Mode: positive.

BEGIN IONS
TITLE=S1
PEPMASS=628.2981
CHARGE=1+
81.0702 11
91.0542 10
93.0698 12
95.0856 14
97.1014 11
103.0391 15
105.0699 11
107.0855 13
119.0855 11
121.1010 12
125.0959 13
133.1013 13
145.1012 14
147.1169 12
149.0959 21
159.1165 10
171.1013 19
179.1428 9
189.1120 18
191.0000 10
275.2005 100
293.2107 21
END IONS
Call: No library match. Tentative formulas, best first: C30H46NO13+ (score 0.32, explains 96%). Fragments with one fitting formula: 159.1165 C12H15+, 149.0959 C10H13O+, 147.1169 C11H15+, 145.1012 C11H13+, 133.1013 C10H13+, 125.0959 C8H13O+, 121.1010 C9H13+, 119.0855 C9H11+, 107.0855 C8H11+, 105.0699 C8H9+, 103.0391 C4H7O3+, 97.1014 C7H13+, 95.0856 C7H11+, 93.0698 C7H9+, 91.0542 C7H7+, 81.0702 C6H9+. Elutes at 205 s.

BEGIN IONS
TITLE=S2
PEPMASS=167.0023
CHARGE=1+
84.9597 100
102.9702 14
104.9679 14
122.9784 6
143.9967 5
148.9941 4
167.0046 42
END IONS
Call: Reads as inorganic or metal-containing ion. (p = 0.65). Elutes at 20 s.

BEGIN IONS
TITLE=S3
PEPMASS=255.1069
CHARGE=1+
75.0442 30 C3H7O2+
81.0342 4 C5H5O+
85.0284 100 C4H5O2+
91.0389 94 C3H7O3+
93.0545 59 C3H9O3+
95.0494 4 C6H7O+
97.0283 51 C5H5O2+
99.0441 8 C5H7O2+
115.0391 6 C5H7O3+
127.0388 30 C6H7O3+
145.0495 50 C6H9O4+
163.0601 30 C6H11O5+ (loss of C3H8O3)
END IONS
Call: [M+H]+ of C9H18O8; a weak lead is OCC(O)COC1OC(CO)C(O)C(O)C1O or something close to it. (p = 0.51). Elutes at 200 s.
Ranked candidates for C9H18O8 [M+H]+: OCC(O)COC1OC(CO)C(O)C(O)C1O 32%; 2-(alpha-galactosyl)glycerol, OCC(CO)OC1OC(CO)C(O)C(O)C1O 23%; OCC(O)COC1(O)COC(C(O)CO)C1O 3%; other 42%

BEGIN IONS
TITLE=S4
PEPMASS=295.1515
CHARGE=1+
81.0701 3 C6H9+
117.0704 4 C9H9+
119.0857 4 C9H11+
123.0808 3 C8H11O+
133.1012 2 C10H13+
137.1527 2
159.0814 2
207.0972 3
231.0914 5
277.1414 17 C14H22NaO4+ (loss of H2O)
277.1698 3
295.1519 100 C14H24NaO5+ (precursor)
END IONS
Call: Ion formula probably C14H24NaO5+. (p = 0.71). Elutes at 176 s.

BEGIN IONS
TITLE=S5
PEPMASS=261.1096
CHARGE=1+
79.0542 4 C6H7+
81.0698 6 C6H9+
91.0540 5 C7H7+
93.0697 5 C7H9+
95.0856 4 C7H11+
105.0697 6 C8H9+
107.0852 2 C8H11+
109.1009 3 C8H13+
119.0853 3 C9H11+
121.1010 4 C9H13+
131.0856 5 C10H11+
133.1010 10 C10H13+
135.0801 2 C9H11O+
145.1011 3 C11H13+
147.1163 6 C11H15+
163.1475 3
173.1319 3
201.1639 3
241.2115 3
243.2109 15
261.1092 100 C13H18NaO4+ (precursor)
END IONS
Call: Ion formula C13H18NaO4+; adduct and structure open. Another ion of the same compound would help confirm this. (p = 0.96). Elutes at 220 s.

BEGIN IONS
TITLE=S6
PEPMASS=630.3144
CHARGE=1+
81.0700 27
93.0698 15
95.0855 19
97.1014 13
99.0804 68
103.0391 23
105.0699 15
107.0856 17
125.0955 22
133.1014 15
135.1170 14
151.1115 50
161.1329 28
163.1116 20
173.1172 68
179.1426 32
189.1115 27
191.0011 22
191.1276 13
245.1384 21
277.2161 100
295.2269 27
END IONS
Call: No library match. Tentative formulas, best first: C30H48NO13+ (score 0.13, explains 96%). Fragments with one fitting formula: 173.1172 C9H17O3+, 163.1116 C11H15O+, 161.1329 C12H17+, 151.1115 C10H15O+, 135.1170 C10H15+, 133.1014 C10H13+, 107.0856 C8H11+, 105.0699 C8H9+, 103.0391 C4H7O3+, 99.0804 C6H11O+, 97.1014 C7H13+, 95.0855 C7H11+, 93.0698 C7H9+, 81.0700 C6H9+. Elutes at 211 s.

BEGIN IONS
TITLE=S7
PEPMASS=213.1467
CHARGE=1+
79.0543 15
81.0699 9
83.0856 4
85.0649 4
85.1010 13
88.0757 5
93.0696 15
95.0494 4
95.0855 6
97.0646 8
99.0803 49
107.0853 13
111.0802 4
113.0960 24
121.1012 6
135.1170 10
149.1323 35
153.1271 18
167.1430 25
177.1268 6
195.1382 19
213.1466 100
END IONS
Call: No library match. No formula scored well. Fragments with one fitting formula: 167.1430 C11H19O+, 153.1271 C10H17O+, 149.1323 C11H17+, 135.1170 C10H15+, 121.1012 C9H13+, 113.0960 C7H13O+, 111.0802 C7H11O+, 107.0853 C8H11+, 99.0803 C6H11O+, 97.0646 C6H9O+, 95.0855 C7H11+, 93.0696 C7H9+, 85.1010 C6H13+, 85.0649 C5H9O+, 83.0856 C6H11+, 81.0699 C6H9+, 79.0543 C6H7+. Elutes at 206 s.

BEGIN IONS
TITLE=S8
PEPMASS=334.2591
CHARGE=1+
81.0701 17 C6H9+
83.0856 31 C6H11+
93.0697 23 C7H9+
95.0854 26 C7H11+
97.0648 14 C6H9O+
99.0803 25 C6H11O+
107.0854 17 C8H11+
111.0804 18 C7H11O+
121.1010 15 C9H13+
133.1014 15 C10H13+
135.1167 88 C10H15+
149.0961 16 C10H13O+
151.1119 28 C10H15O+
157.0863 14 C8H13O3+
159.1016 32 C8H15O3+
163.1118 21 C11H15O+
165.1273 21 C11H17O+
175.0964 32 C8H15O4+
181.1221 100 C11H17O2+
199.1326 38
263.2005 62 C17H27O2+ (loss of H9NO3)
281.2102 29 C17H29O3+ (loss of 2 H2O + NH3)
END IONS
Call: C17H36NO5+; most likely C17H32O5 as [M+NH4]+. No structure assigned. (p = 0.99). Elutes at 207 s.

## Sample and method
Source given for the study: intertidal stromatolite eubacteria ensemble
Acquired on: Q Exactive
Preparation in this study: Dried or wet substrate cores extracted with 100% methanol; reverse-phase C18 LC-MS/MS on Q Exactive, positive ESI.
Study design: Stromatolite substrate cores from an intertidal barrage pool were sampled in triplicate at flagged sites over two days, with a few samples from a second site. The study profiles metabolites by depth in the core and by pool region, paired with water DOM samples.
This injection: method: C18 reverse phase, positive ESI, Q Exactive; setting: Middle of pool; core depth: bottom; material: stromatolite substrate core; extract: methanol (100%); time: day 2
Data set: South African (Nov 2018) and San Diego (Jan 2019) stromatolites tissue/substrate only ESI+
